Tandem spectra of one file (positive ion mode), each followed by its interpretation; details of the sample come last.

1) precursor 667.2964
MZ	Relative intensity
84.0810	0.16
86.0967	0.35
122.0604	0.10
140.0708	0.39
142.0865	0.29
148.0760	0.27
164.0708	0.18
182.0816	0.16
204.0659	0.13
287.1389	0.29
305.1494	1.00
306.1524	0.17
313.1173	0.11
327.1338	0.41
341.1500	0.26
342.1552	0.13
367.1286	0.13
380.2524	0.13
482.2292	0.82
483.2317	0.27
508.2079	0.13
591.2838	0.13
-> Likely formula C34H42N4O10 ([M+H]+, ion C34H43N4O10+). Eluted at 74 s.
Ranked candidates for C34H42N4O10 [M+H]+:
  COC(=O)C1C(=O)c2c([nH]c(CC3NC(=O)C(C)=C3CCO)c2C)C1c1[nH]c(CC2NC(=O)C(C(O)CO)=C2C)c(C)c1CCC(=O)O (in silico) (0.07)
  Cc1c(C=O)[nH]c(Cc2[nH]c3c(c2C)C(=O)C(C(=O)O)C3c2[nH]c(CC3NC(=O)C(C(O)CO)C3C)c(C)c2CCC(=O)O)c1CCO (in silico) (0.03)
  none of these (0.90)
Peaks:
  591.2838 C32H39N4O7+ loss of C2H4O3
  508.2079 C27H30N3O7+
  482.2292 C26H32N3O6+
  367.1286 C20H19N2O5+
  342.1552 C16H24NO7+
  341.1500 C19H21N2O4+
  327.1338 C18H19N2O4+
  313.1173 C17H17N2O4+
  305.1494 C16H21N2O4+
  287.1389 C16H19N2O3+
  204.0659 C11H10NO3+
  182.0816 C9H12NO3+
  164.0708 C9H10NO2+
  148.0760 C9H10NO+
  142.0865 C7H12NO2+
  140.0708 C7H10NO2+
  122.0604 C7H8NO+
  86.0967 C5H12N+
  84.0810 C5H10N+

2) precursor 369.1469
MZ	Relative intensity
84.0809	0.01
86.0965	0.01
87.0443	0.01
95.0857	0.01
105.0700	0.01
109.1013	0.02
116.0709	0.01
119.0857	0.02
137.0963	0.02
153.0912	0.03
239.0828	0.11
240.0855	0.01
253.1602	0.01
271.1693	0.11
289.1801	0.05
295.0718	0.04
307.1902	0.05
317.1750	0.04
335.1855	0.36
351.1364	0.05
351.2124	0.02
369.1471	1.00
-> Neutral losses: H2O to 351.1364, HPO3 to 289.1801, H3PO4 to 271.1693. By mass alone: 119.0857 C9H11+, 109.1013 C8H13+. No confident formula. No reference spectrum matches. Eluted at 80 s.

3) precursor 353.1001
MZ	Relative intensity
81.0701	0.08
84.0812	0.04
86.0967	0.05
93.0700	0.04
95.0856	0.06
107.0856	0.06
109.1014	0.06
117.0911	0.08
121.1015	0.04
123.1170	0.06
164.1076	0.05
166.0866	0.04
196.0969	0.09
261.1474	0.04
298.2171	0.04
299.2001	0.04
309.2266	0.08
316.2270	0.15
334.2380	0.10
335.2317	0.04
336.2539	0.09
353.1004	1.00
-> By mass alone: 123.1170 C9H15+, 121.1015 C9H13+, 109.1014 C8H13+, 107.0856 C8H11+, 95.0856 C7H11+, 93.0700 C7H9+, 86.0967 C5H12N+, 84.0812 C5H10N+, 81.0701 C6H9+. Commonly read as 86.0967 (leucine or isoleucine immonium), 84.0812 (lysine or pipecolate immonium), though other structures fit. No confident formula. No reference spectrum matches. Eluted at 83 s.

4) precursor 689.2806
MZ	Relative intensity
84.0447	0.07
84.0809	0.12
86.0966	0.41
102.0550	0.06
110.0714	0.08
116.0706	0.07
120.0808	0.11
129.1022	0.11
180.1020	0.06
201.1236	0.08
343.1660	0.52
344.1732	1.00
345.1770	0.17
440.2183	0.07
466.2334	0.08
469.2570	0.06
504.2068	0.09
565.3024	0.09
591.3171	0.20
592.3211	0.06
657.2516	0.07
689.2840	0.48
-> Tentative composition C34H42N4NaO10+. This ion alone may not settle the call. Eluted at 78 s.
Peaks:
  689.2840 precursor
  657.2516 C33H38N4NaO9+ loss of CH4O
  201.1236 C9H17N2O3+
  180.1020 C10H14NO2+
  129.1022 C6H13N2O+
  120.0808 C8H10N+
  116.0706 C5H10NO2+
  110.0714 C5H8N3+
  102.0550 C4H8NO2+
  86.0966 C5H12N+
  84.0809 C5H10N+
  84.0447 C4H6NO+

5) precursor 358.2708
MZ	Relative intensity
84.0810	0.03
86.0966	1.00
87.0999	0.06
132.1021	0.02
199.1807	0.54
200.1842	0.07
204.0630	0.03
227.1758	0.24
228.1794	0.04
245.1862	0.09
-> Likely formula C18H35N3O4 ([M+H]+, ion C18H36N3O4+). Eluted at 76 s.
Ranked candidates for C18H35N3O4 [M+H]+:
  Leu-leu-leu, CC(C)CC(N)C(=O)NC(CC(C)C)C(=O)NC(CC(C)C)C(=O)O (0.15)
  Ile-Ile-Ile, CCC(C)C(N)C(=O)NC(C(=O)NC(C(=O)O)C(C)CC)C(C)CC (0.04)
  none of these (0.81)
Peaks:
  245.1862 C12H25N2O3+
  227.1758 C12H23N2O2+
  199.1807 C11H23N2O+
  86.0966 C5H12N+

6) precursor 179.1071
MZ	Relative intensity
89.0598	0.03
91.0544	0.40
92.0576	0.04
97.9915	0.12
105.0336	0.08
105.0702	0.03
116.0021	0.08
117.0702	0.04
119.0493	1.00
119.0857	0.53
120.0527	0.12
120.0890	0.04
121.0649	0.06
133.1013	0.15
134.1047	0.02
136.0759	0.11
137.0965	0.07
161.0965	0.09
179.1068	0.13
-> Likely formula C11H14O2 ([M+H]+, ion C11H15O2+). Eluted at 73 s.
Peaks:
  179.1068 precursor
  161.0965 C11H13O+ loss of H2O
  137.0965 C9H13O+ loss of C2H2O
  133.1013 C10H13+ loss of CH2O2
  121.0649 C8H9O+ loss of C3H6O
  119.0857 C9H11+ loss of C2H4O2
  119.0493 C8H7O+ loss of C3H8O
  105.0336 C7H5O+ loss of C4H10O
  91.0544 C7H7+ loss of C4H8O2

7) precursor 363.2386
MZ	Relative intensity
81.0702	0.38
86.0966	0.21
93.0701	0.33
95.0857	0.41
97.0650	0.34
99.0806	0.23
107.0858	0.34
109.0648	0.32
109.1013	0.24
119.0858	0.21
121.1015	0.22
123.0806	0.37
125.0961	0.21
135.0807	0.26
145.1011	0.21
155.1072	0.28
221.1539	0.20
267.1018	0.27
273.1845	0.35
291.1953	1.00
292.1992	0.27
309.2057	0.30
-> By mass alone: 145.1011 C11H13+, 121.1015 C9H13+, 119.0858 C9H11+, 109.1013 C8H13+, 107.0858 C8H11+, 95.0857 C7H11+, 93.0701 C7H9+, 86.0966 C5H12N+, 81.0702 C6H9+. Commonly read as 86.0966 (leucine or isoleucine immonium), though other structures fit. No confident formula. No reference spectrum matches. Eluted at 75 s.

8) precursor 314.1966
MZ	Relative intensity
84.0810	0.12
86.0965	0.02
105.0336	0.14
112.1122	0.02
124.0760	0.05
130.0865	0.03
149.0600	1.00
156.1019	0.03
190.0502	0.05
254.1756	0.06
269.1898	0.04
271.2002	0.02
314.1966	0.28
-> Tentative composition C16H28NO5+. Eluted at 77 s.
Peaks:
  314.1966 precursor
  254.1756 C14H24NO3+ loss of C2H4O2
  149.0600 C9H9O2+
  124.0760 C7H10NO+
  105.0336 C7H5O+
  84.0810 C5H10N+

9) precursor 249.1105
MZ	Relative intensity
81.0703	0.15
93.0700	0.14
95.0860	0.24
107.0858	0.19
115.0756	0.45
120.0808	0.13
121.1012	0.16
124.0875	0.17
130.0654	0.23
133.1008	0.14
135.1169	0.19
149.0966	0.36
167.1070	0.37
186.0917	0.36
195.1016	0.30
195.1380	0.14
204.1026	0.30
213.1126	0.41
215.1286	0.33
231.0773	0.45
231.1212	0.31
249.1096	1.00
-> By mass alone: 135.1169 C10H15+, 133.1008 C10H13+, 130.0654 C9H8N+, 121.1012 C9H13+, 120.0808 C8H10N+, 107.0858 C8H11+, 95.0860 C7H11+, 93.0700 C7H9+, 81.0703 C6H9+. Commonly read as 130.0654 (indole methylene), 120.0808 (phenylalanine immonium), though other structures fit. No confident formula. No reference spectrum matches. Eluted at 74 s.

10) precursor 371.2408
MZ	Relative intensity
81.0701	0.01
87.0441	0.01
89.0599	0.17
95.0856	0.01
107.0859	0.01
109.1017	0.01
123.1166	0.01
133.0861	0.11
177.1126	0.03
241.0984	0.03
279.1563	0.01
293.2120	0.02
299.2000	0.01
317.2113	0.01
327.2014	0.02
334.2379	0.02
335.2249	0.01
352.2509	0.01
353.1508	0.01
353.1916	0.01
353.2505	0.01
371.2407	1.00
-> By mass alone: 123.1166 C9H15+, 109.1017 C8H13+, 107.0859 C8H11+, 95.0856 C7H11+, 89.0599 C4H9O2+, 87.0441 C4H7O2+, 81.0701 C6H9+. Commonly read as 89.0599 (polyethylene glycol unit), though other structures fit. No confident formula. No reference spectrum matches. Eluted at 83 s.

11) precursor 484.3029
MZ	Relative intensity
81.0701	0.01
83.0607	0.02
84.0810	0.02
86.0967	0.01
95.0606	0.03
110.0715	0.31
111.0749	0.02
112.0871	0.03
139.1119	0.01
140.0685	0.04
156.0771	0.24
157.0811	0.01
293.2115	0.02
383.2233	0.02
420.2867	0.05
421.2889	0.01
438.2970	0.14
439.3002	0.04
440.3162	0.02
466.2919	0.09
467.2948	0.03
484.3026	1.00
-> Tentative composition C24H42N3O7+. This scan alone may not settle the call. Eluted at 81 s.
Peaks:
  484.3026 precursor
  466.2919 C24H40N3O6+ loss of H2O
  438.2970 C23H40N3O5+ loss of CH2O2
  420.2867 C23H38N3O4+ loss of CH2O2 + H2O
  293.2115 C18H29O3+
  156.0771 C6H10N3O2+
  139.1119 C9H15O+
  112.0871 C5H10N3+
  110.0715 C5H8N3+
  95.0606 C5H7N2+
  84.0810 C5H10N+
  83.0607 C4H7N2+
  81.0701 C6H9+

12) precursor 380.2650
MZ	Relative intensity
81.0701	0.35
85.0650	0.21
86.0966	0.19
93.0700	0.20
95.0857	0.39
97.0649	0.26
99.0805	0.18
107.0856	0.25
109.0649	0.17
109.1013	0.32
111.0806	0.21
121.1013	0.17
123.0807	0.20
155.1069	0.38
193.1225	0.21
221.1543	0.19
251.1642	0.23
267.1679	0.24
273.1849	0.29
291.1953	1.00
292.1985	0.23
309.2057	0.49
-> Tentative composition C18H38NO7+. Eluted at 76 s.
Peaks:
  309.2057 C18H29O4+ loss of H9NO3
  291.1953 C18H27O3+ loss of H11NO4
  251.1642 C15H23O3+
  193.1225 C12H17O2+
  155.1069 C9H15O2+
  123.0807 C8H11O+
  121.1013 C9H13+
  111.0806 C7H11O+
  109.1013 C8H13+
  109.0649 C7H9O+
  107.0856 C8H11+
  99.0805 C6H11O+
  97.0649 C6H9O+
  95.0857 C7H11+
  93.0700 C7H9+
  85.0650 C5H9O+
  81.0701 C6H9+

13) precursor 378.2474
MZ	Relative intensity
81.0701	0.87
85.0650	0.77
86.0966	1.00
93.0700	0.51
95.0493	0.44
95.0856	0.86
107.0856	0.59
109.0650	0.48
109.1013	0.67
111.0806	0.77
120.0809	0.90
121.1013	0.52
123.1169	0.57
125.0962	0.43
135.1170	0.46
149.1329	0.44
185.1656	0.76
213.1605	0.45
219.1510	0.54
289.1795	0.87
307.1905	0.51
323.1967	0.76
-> By mass alone: 149.1329 C11H17+, 135.1170 C10H15+, 123.1169 C9H15+, 121.1013 C9H13+, 120.0809 C8H10N+, 109.1013 C8H13+, 107.0856 C8H11+, 95.0856 C7H11+, 93.0700 C7H9+, 86.0966 C5H12N+, 81.0701 C6H9+. Commonly read as 120.0809 (phenylalanine immonium), 86.0966 (leucine or isoleucine immonium), though other structures fit. Ranked ion formulas (unconfirmed): C18H36NO7+ (score 0.22, explains 81%). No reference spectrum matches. Eluted at 77 s.

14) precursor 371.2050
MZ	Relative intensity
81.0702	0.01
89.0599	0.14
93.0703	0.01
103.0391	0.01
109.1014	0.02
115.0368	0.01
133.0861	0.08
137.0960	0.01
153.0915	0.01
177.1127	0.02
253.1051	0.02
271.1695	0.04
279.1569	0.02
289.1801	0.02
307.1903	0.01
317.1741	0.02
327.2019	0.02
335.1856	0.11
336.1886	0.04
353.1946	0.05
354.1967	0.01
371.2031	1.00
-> Neutral losses: H2O to 353.1946, 2 H2O to 335.1856, 3 H2O to 317.1741, CH2O2 + H2O to 307.1903. Ranked ion formulas (unconfirmed): C19H31O7+ (score 0.85, explains 75%). If C19H31O7+: main product ions: 353.1946 C19H29O6+, 335.1856 C19H27O5+, 317.1741 C19H25O4+, 307.1903 C18H27O4+, 289.1801 C18H25O3+, 271.1695 C18H23O2+, 177.1127 C8H17O4+, 153.0915 C9H13O2+, 137.0960 C9H13O+, 133.0861 C6H13O3+, 109.1014 C8H13+, 103.0391 C4H7O3+, 93.0703 C7H9+, 89.0599 C4H9O2+, 81.0702 C6H9+. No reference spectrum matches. Eluted at 81 s.

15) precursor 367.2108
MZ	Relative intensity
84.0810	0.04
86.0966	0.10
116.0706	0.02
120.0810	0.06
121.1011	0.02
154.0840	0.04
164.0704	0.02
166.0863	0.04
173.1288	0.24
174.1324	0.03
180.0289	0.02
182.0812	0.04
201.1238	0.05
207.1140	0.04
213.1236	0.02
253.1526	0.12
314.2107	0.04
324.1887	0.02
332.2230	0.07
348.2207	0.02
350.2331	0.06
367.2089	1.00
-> By mass alone: 121.1011 C9H13+, 120.0810 C8H10N+, 116.0706 C5H10NO2+, 86.0966 C5H12N+, 84.0810 C5H10N+. Commonly read as 120.0810 (phenylalanine immonium), 86.0966 (leucine or isoleucine immonium), 84.0810 (lysine or pipecolate immonium), though other structures fit. No confident formula. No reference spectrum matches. Eluted at 73 s.

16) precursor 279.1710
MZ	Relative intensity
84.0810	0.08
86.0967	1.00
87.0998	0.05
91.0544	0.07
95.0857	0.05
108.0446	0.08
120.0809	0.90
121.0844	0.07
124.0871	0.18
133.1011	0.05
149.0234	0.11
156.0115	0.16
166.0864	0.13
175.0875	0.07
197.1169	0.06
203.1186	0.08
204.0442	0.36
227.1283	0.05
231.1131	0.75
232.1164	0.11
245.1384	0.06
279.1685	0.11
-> [M+H]+ of C15H22N2O3; a weak lead is H-Leu-Phe-OH, CC(C)CC(N)C(=O)NC(Cc1ccccc1)C(=O)O or something close to it. Class: Carboxylic acids and derivatives. Eluted at 79 s.
Ranked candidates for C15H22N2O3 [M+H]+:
  H-Leu-Phe-OH, CC(C)CC(N)C(=O)NC(Cc1ccccc1)C(=O)O (0.12)
  none of these (0.88)
Peaks:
  279.1685 precursor
  231.1131 C13H15N2O2+ loss of C2H8O
  203.1186 C12H15N2O+ loss of C3H8O2
  197.1169 C11H17O3+ loss of C4H6N2
  175.0875 C10H11N2O+
  166.0864 C9H12NO2+
  149.0234 C8H5O3+
  133.1011 C10H13+
  120.0809 C8H10N+
  108.0446 C6H6NO+
  95.0857 C7H11+
  91.0544 C7H7+
  86.0967 C5H12N+
  84.0810 C5H10N+

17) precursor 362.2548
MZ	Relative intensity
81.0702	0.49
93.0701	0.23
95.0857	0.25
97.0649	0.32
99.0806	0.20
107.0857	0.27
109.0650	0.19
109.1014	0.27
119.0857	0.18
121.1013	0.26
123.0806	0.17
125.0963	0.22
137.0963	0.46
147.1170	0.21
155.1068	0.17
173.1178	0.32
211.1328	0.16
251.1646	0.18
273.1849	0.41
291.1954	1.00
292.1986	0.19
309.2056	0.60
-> [M+NH4]+ of C18H32O6; a weak lead is delta14-9-PhytoF, CCC(O)C=CC(O)C1CC(O)C(CCCCCCCC(=O)O)O1 or something close to it. Eluted at 82 s.
Ranked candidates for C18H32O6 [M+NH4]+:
  delta14-10-PhytoF, CCC(O)C=CC1OC(C(O)CCCCCCCC(=O)O)CC1O (0.13)
  delta14-9-PhytoF, CCC(O)C=CC(O)C1CC(O)C(CCCCCCCC(=O)O)O1 (0.09)
  delta10-13-PhytoF, CCC1OC(C(O)C=CC(O)CCCCCCCC(=O)O)CC1O (0.04)
  FA 18:2+4O, CCC(O)C1CC(O)C(C=CC(O)CCCCCCCC(=O)O)O1 (0.04)
  none of these (0.70)
Peaks:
  309.2056 C18H29O4+ loss of 2 H2O + NH3
  291.1954 C18H27O3+ loss of H9NO3
  273.1849 C18H25O2+ loss of H11NO4
  251.1646 C15H23O3+
  173.1178 C9H17O3+
  155.1068 C9H15O2+
  147.1170 C11H15+
  137.0963 C9H13O+
  125.0963 C8H13O+
  123.0806 C8H11O+
  121.1013 C9H13+
  119.0857 C9H11+
  109.1014 C8H13+
  109.0650 C7H9O+
  107.0857 C8H11+
  99.0806 C6H11O+
  97.0649 C6H9O+
  95.0857 C7H11+
  93.0701 C7H9+
  81.0702 C6H9+

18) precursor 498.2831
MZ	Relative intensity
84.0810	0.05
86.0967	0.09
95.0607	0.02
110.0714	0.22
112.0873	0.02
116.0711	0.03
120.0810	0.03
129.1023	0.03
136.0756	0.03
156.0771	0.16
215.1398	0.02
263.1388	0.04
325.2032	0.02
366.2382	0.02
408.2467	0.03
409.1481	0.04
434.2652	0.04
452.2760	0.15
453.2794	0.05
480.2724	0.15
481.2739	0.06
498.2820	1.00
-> Neutral losses: H2O to 480.2724. By mass alone: 120.0810 C8H10N+, 116.0711 C5H10NO2+, 95.0607 C5H7N2+, 86.0967 C5H12N+, 84.0810 C5H10N+. Commonly read as 86.0967 (leucine or isoleucine immonium), 84.0810 (lysine or pipecolate immonium), though other structures fit. Ranked ion formulas (unconfirmed): C24H40N3O8+ (score 0.19, explains 86%). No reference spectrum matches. Eluted at 72 s.

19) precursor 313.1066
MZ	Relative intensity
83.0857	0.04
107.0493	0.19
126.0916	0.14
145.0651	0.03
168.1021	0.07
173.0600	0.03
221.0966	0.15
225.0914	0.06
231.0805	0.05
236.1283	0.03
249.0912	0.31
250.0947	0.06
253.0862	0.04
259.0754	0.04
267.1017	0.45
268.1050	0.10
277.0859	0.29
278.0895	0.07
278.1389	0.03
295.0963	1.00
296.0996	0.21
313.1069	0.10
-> Likely formula C18H16O5 ([M+H]+, ion C18H17O5+). Eluted at 83 s.
Peaks:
  313.1069 precursor
  295.0963 C18H15O4+ loss of H2O
  277.0859 C18H13O3+ loss of 2 H2O
  267.1017 C17H15O3+ loss of CH2O2
  249.0912 C17H13O2+ loss of CH2O2 + H2O
  231.0805 C17H11O+ loss of CH6O4
  225.0914 C15H13O2+ loss of C3H4O3
  221.0966 C16H13O+ loss of C2H4O4
  107.0493 C7H7O+
  83.0857 C6H11+

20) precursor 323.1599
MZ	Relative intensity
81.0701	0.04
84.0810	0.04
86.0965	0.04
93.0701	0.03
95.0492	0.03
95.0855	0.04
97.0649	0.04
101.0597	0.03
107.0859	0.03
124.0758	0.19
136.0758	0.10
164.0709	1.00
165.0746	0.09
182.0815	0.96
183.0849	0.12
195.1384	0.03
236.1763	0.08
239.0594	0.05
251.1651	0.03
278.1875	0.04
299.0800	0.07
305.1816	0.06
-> Tentative composition C16H23N2O5+. Eluted at 73 s.
Peaks:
  182.0815 C9H12NO3+
  164.0709 C9H10NO2+
  136.0758 C8H10NO+
  124.0758 C7H10NO+
  95.0855 C7H11+
  81.0701 C6H9+

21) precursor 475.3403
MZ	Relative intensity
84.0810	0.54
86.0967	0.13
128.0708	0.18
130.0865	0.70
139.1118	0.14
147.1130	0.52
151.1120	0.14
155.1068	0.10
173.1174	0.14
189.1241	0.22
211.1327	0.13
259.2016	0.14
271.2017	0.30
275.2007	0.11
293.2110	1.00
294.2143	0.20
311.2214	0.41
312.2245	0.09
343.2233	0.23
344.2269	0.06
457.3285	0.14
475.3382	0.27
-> Tentative composition C24H47N2O7+. Eluted at 79 s.
Peaks:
  475.3382 precursor
  457.3285 C24H45N2O6+ loss of H2O
  343.2233 C17H31N2O5+
  311.2214 C18H31O4+
  271.2017 C14H27N2O3+
  259.2016 C13H27N2O3+
  211.1327 C12H19O3+
  189.1241 C8H17N2O3+
  173.1174 C9H17O3+
  155.1068 C9H15O2+
  151.1120 C10H15O+
  147.1130 C6H15N2O2+
  139.1118 C9H15O+
  130.0865 C6H12NO2+
  128.0708 C6H10NO2+
  86.0967 C5H12N+
  84.0810 C5H10N+

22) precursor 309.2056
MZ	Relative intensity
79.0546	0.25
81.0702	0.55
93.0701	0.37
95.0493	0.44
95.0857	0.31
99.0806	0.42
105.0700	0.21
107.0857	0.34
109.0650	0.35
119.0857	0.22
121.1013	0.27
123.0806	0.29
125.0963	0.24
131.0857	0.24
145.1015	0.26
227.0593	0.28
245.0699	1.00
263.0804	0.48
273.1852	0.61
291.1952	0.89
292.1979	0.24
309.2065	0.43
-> Ion formula C18H29O4+; adduct and structure open. Eluted at 81 s.
Peaks:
  309.2065 precursor
  291.1952 C18H27O3+ loss of H2O
  273.1852 C18H25O2+ loss of 2 H2O
  145.1015 C11H13+
  131.0857 C10H11+
  125.0963 C8H13O+
  123.0806 C8H11O+
  121.1013 C9H13+
  119.0857 C9H11+
  109.0650 C7H9O+
  107.0857 C8H11+
  105.0700 C8H9+
  99.0806 C6H11O+
  95.0857 C7H11+
  95.0493 C6H7O+
  93.0701 C7H9+
  81.0702 C6H9+
  79.0546 C6H7+

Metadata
Mass spectrometer: Q Exactive
Method: C18 UHPLC, Q Exactive, positive mode
Run type: blank
Title: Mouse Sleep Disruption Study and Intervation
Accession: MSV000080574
